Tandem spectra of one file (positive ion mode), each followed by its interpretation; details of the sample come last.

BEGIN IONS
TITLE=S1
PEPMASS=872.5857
689.513 15
813.505 26 C45H75NaO9P+ loss of C3H9N
872.579 100 C48H84NNaO9P+ precursor
END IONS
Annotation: Likely the lipid PC 40:6;O (C48H84NO9P, [M+Na]+). (p = 0.83). Elutes at 315 s.

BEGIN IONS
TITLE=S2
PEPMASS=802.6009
184.073 28 C5H15NO4P+
784.586 100 C44H83NO8P+ loss of H2O
802.596 50 C44H85NO9P+ precursor
END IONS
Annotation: Tentatively the lipid PC 36:2;O (C44H84NO9P, [M+H]+). (p = 0.76). Elutes at 314 s.

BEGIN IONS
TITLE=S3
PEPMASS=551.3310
327.079 21 C18H16O4P+
379.418 4
383.140 38 C22H24O4P+ loss of C12H24
439.204 85 C26H32O4P+ loss of C8H16
495.266 52 C30H40O4P+ loss of C4H8
551.329 100 C34H48O4P+ precursor
END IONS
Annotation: Tentatively bis(2,4-ditert-butylphenyl) phenyl phosphate, CC(C)(C)c1ccc(OP(=O)(Oc2ccccc2)Oc2ccc(C(C)(C)C)cc2C(C)(C)C)c(C(C)(C)C)c1 (C34H47O4P, [M+H]+). Likely class: Organic phosphoric acids and derivatives. (p = 0.55). Elutes at 341 s.
Ranked candidates for C34H47O4P [M+H]+: bis(2,4-ditert-butylphenyl) phenyl phosphate, CC(C)(C)c1ccc(OP(=O)(Oc2ccccc2)Oc2ccc(C(C)(C)C)cc2C(C)(C)C)c(C(C)(C)C)c1: 55%; none of these: 45%

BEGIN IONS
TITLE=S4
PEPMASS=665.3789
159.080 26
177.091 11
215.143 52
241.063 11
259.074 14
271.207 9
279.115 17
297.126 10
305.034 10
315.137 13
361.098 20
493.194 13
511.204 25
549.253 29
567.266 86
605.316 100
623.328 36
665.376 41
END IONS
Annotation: Tentative formulas, best first: C32H57O14+ (94% of fragment height). Precursor loses C3H6 to 623.328. Elutes at 441 s.

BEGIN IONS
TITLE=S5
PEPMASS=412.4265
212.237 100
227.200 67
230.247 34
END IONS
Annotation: Tentative formulas, best first: C25H54N3O+ (93% of fragment height). Elutes at 349 s.

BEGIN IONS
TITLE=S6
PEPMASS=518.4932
88.112 14 C5H14N+
236.236 4 C16H30N+
250.256 4
262.252 57 C18H32N+
264.266 8 C18H34N+
280.261 7 C18H34NO+
352.363 3
500.482 21 C34H62NO+ loss of H2O
518.496 100 C34H64NO2+ precursor
END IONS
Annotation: Tentatively the lipid Cer 34:2;O2 (C34H65NO3, [M+H-H2O]+). (p = 0.55). Elutes at 324 s.

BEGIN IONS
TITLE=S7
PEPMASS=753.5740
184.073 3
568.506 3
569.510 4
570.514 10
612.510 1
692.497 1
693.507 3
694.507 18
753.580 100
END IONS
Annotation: Best ion formula, uncertain: C41H81N2NaO6P+. What was isolated is the M+2 isotope of that ion. (p = 0.56). Elutes at 369 s.

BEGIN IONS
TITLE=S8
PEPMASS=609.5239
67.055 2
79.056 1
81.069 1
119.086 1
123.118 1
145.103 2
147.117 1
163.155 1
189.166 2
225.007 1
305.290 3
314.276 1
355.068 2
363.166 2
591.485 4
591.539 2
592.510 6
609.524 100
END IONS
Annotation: Low-mass fragments fit 163.155 C6H19N4O+, 147.117 C11H15+, 123.118 C9H15+, 119.086 C9H11+, 67.055 C5H7+. Elutes at 349 s.

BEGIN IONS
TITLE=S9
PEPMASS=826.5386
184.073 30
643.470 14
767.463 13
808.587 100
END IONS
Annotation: The ion is C46H78NNaO8P+. A better scan would help confirm this. Elutes at 338 s.

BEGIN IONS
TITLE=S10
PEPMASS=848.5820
184.072 2
641.514 2
665.511 14
765.503 2
789.503 21 C43H75NaO9P+ loss of C3H9N
830.572 3 C46H82NNaO8P+ loss of H2O
848.577 100 C46H84NNaO9P+ precursor
END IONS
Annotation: Likely the lipid PC 38:4;O (C46H84NO9P, [M+Na]+). (p = 0.86). Elutes at 314 s.

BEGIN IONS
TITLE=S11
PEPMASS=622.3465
271.206 4 C19H27O+
335.177 10
437.129 8 C21H27O6P2+ loss of C12H27N
493.192 17 C25H35O6P2+ loss of C8H19N
549.256 33 C29H43O6P2+ loss of C4H11N
605.317 100 C33H51O6P2+ loss of NH3
END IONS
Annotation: Likely Bis (2,4-di-tert-butylphenyl) pentaerythritol diphosphite, CC(C)(C)c1ccc(OP2OCC3(CO2)COP(Oc2ccc(C(C)(C)C)cc2C(C)(C)C)OC3)c(C(C)(C)C)c1 (C33H50O6P2, [M+NH4]+). (p = 0.71). Elutes at 441 s.
Ranked candidates for C33H50O6P2 [M+NH4]+: Bis (2,4-di-tert-butylphenyl) pentaerythritol diphosphite, CC(C)(C)c1ccc(OP2OCC3(CO2)COP(Oc2ccc(C(C)(C)C)cc2C(C)(C)C)OC3)c(C(C)(C)C)c1: 71%; none of these: 29%

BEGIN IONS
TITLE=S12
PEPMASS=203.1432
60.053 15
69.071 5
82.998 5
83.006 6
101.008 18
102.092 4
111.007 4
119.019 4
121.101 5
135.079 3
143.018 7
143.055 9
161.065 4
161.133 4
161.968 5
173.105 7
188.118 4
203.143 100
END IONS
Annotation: Best ion formula, uncertain: C14H19O+. Possibly formed in the source. Elutes at 341 s.

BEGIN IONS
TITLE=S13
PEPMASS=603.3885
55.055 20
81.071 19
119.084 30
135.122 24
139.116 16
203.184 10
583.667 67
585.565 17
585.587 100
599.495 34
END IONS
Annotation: Low-mass fragments fit 81.071 C6H9+, 55.055 C4H7+. Elutes at 441 s.

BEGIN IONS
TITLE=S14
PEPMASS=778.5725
184.071 5
359.258 6 C23H35O3+
361.269 2
383.140 3
387.290 32 C25H39O3+
392.294 14
418.304 3 C22H45NO4P+
420.323 2
439.206 8
495.267 16
551.333 9
607.388 3
637.552 7
654.558 2 C39H77NO4P+ loss of C6H4O3
719.584 4
735.532 3 C43H76O7P+ loss of C2H5N
760.575 3
778.575 100 C45H81NO7P+ precursor
END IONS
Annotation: Best ion formula, uncertain: C45H81NO7P+. (p = 0.76). Elutes at 456 s.

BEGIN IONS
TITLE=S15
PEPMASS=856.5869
184.074 2
651.537 2
673.518 16
797.512 18 C45H75NaO8P+ loss of C3H9N
834.602 1
856.586 100 C48H84NNaO8P+ precursor
END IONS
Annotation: Ion C48H84NNaO8P+, likely [M+Na]+ of C48H84NO8P; structure open. Likely class: Glycerophospholipids. (p = 0.88). Elutes at 414 s.

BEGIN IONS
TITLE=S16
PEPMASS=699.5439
146.981 1
184.072 4
494.494 2 C32H64NO2+
516.473 16
640.468 31 C34H68NNaO6P+ loss of C3H9N
699.540 100 C37H77N2NaO6P+ precursor
END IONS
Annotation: Ion C37H77N2NaO6P+, likely [M+Na]+ of C37H77N2O6P; structure open. (p = 0.96). Elutes at 333 s.

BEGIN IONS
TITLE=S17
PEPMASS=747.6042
184.072 43 C5H15NO4P+
465.347 2 C23H50N2O5P+
687.337 2
689.560 4 C38H78N2O6P+ loss of C3H6O
729.591 3 C41H82N2O6P+ loss of H2O
747.603 100 C41H84N2O7P+ precursor
END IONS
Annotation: Likely the lipid SM 36:1;O3 (C41H83N2O7P, [M+H]+). (p = 0.75). Elutes at 340 s.

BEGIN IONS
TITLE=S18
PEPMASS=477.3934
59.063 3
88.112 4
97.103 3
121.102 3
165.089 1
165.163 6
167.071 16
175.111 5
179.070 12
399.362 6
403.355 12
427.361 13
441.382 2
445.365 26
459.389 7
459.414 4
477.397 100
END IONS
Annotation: Precursor loses CH4O to 445.365. Low-mass fragments fit 121.102 C9H13+, 97.103 C7H13+, 88.112 C5H14N+. Elutes at 334 s.

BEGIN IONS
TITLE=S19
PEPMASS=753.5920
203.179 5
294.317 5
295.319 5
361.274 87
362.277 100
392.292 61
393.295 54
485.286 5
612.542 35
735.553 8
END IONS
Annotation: Tentative formulas, best first: C43H82N2O6P+ (92% of fragment height). Elutes at 444 s.

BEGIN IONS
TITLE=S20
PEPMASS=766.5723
184.073 23 C5H15NO4P+
185.076 2
579.535 2 C37H71O4+ loss of C7H10NO3P
580.539 2
581.541 11
623.502 3
624.506 3 C37H71NO4P+ loss of C7H10O3
625.511 30
766.569 100 C44H81NO7P+ precursor
END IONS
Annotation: Best ion formula, uncertain: C44H81NO7P+. (p = 0.62). Elutes at 375 s.

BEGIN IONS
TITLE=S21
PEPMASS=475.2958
251.045 37 C12H12O4P+
307.108 67 C16H20O4P+ loss of C12H24
363.170 100 C20H28O4P+ loss of C8H16
419.233 54 C24H36O4P+ loss of C4H8
475.296 71 C28H44O4P+ precursor
END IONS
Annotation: Tentatively bis(2,4-ditert-butylphenyl) hydrogen phosphate, CC(C)(C)c1ccc(OP(=O)(O)Oc2ccc(C(C)(C)C)cc2C(C)(C)C)c(C(C)(C)C)c1 (C28H43O4P, [M+H]+). (p = 0.70). Elutes at 344 s.
Ranked candidates for C28H43O4P [M+H]+: bis(2,4-ditert-butylphenyl) hydrogen phosphate, CC(C)(C)c1ccc(OP(=O)(O)Oc2ccc(C(C)(C)C)cc2C(C)(C)C)c(C(C)(C)C)c1: 70%; none of these: 30%

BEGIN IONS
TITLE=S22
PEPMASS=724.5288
203.179 4 C15H23+
266.285 4 C18H36N+
269.226 3 C20H29+
361.274 79 C23H37O3+
364.262 46
484.284 3 C25H43NO6P+
583.510 12 C39H67O3+ loss of C2H8NO4P
706.519 4 C41H73NO6P+ loss of H2O
724.530 100 C41H75NO7P+ precursor
END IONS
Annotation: Tentatively the lipid PE O-36:5 (C41H74NO7P, [M+H]+). (p = 0.59). Elutes at 402 s.

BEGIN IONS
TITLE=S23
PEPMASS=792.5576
184.073 33 C5H15NO4P+
651.536 100 C43H71O4+ loss of C2H8NO4P
END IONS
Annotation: Best ion formula, uncertain: C45H79NO8P+. A better scan would help confirm this. (p = 0.89). Elutes at 419 s.

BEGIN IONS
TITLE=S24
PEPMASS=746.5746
184.073 31 C5H15NO4P+
605.552 100 C39H73O4+ loss of C2H8NO4P
END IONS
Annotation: Best ion formula, uncertain: C41H81NO8P+. (p = 0.90). Elutes at 450 s.

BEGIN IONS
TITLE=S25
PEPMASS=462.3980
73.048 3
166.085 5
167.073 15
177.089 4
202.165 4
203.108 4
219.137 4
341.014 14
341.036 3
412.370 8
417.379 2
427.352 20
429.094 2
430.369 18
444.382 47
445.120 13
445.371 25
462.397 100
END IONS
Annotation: Precursor loses NH3 to 445.371, H2O to 444.382, CH4O to 430.369. Elutes at 331 s.

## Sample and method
Run type: pooled QC
Dataset: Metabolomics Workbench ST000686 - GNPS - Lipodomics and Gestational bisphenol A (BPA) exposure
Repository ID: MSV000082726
